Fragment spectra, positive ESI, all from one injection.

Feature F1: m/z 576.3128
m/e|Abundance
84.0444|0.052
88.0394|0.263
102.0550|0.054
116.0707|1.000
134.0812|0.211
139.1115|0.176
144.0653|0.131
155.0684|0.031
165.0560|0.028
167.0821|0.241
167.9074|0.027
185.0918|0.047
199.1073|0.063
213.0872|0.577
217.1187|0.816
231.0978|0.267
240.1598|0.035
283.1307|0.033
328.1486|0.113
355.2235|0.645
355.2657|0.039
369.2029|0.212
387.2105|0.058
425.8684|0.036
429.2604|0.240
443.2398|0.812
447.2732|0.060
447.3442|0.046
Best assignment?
Low-mass fragments fit 144.0653 C6H10NO3+, 134.0812 C5H12NO3+, 116.0707 C5H10NO2+, 102.0550 C4H8NO2+, 88.0394 C3H6NO2+, 84.0444 C4H6NO+. Elutes at 7.7 min.

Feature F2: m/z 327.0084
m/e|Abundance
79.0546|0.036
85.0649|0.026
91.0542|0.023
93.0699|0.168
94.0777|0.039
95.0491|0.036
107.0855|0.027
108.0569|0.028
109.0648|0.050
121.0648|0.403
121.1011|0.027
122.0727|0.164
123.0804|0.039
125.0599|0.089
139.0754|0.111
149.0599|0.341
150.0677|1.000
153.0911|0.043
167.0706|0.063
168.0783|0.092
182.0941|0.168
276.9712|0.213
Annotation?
Low-mass fragments fit 125.0599 C7H9O2+, 121.0648 C8H9O+, 109.0648 C7H9O+, 93.0699 C7H9+. Elutes at 7.6 min.

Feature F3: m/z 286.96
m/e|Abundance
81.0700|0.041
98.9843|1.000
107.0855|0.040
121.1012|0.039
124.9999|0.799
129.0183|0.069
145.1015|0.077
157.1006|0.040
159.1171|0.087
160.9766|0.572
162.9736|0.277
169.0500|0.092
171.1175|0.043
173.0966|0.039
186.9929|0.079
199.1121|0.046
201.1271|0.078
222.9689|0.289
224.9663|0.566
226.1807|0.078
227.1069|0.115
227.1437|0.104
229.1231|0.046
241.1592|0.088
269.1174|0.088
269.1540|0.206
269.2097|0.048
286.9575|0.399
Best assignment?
No confident match or formula. Elutes at 7.4 min.

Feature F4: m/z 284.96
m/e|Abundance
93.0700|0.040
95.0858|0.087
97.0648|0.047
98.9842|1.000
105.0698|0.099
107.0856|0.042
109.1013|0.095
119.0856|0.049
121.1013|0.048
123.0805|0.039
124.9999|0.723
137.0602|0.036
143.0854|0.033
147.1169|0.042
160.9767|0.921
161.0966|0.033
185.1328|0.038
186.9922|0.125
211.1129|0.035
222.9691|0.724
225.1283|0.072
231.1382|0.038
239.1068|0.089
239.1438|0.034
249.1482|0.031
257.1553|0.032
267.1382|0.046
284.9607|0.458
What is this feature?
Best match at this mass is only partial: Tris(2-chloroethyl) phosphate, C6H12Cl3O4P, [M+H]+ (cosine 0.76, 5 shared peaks). Elutes at 7.4 min.

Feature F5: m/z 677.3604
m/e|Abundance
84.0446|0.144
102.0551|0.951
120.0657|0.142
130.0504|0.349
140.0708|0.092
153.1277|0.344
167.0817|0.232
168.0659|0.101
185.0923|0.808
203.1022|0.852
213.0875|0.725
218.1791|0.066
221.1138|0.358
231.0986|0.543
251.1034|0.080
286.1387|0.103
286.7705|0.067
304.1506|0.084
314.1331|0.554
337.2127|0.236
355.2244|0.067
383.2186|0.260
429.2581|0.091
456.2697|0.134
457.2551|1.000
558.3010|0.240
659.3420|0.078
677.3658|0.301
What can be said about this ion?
Low-mass fragments fit 168.0659 C8H10NO3+, 167.0817 C8H11N2O2+, 153.1277 C10H17O+, 140.0708 C7H10NO2+, 130.0504 C5H8NO3+, 120.0657 C4H10NO3+, 102.0551 C4H8NO2+, 84.0446 C4H6NO+. Elutes at 7.5 min.

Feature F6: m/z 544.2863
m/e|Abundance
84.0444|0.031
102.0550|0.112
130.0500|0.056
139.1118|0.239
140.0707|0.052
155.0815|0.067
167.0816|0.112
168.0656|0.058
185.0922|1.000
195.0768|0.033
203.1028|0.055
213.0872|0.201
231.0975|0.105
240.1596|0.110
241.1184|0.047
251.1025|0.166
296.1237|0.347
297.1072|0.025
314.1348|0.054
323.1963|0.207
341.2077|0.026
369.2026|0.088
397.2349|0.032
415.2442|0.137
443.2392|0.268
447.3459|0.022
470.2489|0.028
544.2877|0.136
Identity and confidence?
Low-mass fragments fit 168.0656 C8H10NO3+, 167.0816 C8H11N2O2+, 155.0815 C7H11N2O2+, 140.0707 C7H10NO2+, 139.1118 C9H15O+, 130.0500 C5H8NO3+, 102.0550 C4H8NO2+. Elutes at 7.7 min.

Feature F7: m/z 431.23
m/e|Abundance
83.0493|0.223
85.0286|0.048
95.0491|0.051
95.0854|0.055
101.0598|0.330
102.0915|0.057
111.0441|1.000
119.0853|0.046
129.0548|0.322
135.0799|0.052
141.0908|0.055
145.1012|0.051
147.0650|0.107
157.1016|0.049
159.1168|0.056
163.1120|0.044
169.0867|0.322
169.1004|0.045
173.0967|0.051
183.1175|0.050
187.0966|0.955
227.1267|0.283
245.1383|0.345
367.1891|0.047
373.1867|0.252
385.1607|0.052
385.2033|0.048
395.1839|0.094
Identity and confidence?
Low-mass fragments fit 169.0867 C9H13O3+, 159.1168 C12H15+, 145.1012 C11H13+, 129.0548 C6H9O3+, 111.0441 C6H7O2+, 102.0915 C5H12NO+, 101.0598 C5H9O2+, 95.0854 C7H11+, 95.0491 C6H7O+, 83.0493 C5H7O+. Elutes at 7.4 min.

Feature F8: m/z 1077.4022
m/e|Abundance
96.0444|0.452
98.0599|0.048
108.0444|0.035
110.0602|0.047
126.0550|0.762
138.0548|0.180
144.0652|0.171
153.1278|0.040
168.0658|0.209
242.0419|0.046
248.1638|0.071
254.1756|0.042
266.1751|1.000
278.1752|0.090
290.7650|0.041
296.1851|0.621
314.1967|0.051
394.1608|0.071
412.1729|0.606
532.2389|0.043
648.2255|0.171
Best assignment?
Low-mass fragments fit 168.0658 C8H10NO3+, 144.0652 C6H10NO3+, 126.0550 C6H8NO2+, 96.0444 C5H6NO+. Elutes at 7.4 min.

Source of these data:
Source given for the study: environmental samples
Mass spectrometer: Q Exactive
Preparation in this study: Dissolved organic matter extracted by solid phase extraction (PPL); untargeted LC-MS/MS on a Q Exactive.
Material: coral reef dissolved organic matter (PPL extract)
Setting: coral reef incubation experiment
Extract: solid phase extraction PPL
Dataset: Coral reef DOM - REACTOME Hawaii 2017
